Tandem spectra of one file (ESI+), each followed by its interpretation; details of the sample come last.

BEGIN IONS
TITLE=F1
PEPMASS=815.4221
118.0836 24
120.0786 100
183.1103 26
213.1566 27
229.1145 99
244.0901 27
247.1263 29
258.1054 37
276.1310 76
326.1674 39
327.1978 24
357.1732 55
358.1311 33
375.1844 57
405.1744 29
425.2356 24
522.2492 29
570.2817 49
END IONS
Not annotated. Elutes at 4.7 min.

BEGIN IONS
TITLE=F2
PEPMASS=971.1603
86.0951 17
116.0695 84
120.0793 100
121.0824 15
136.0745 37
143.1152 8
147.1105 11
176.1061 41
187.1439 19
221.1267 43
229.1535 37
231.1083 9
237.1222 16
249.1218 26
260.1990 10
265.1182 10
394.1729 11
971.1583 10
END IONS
Small ions: 147.1105 C6H15N2O2+, 116.0695 C5H10NO2+, 86.0951 C5H12N+. Commonly read as 86.0951 (leucine or isoleucine immonium), though other structures fit. Elutes at 5.0 min.

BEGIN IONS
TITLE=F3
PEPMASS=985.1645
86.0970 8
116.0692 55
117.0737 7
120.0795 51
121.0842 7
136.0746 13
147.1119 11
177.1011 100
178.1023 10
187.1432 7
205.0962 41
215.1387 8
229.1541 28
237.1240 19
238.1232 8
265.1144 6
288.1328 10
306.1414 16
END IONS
Small ions: 116.0692 C5H10NO2+, 86.0970 C5H12N+. Elutes at 5.0 min.

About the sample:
Species: Solanum tuberosum
Mass spectrometer: maXis
Preparation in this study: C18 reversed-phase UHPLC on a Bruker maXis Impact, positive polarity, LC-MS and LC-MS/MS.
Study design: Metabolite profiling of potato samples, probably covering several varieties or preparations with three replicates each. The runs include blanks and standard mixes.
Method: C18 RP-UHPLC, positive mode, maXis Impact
Study: Food potato 2018
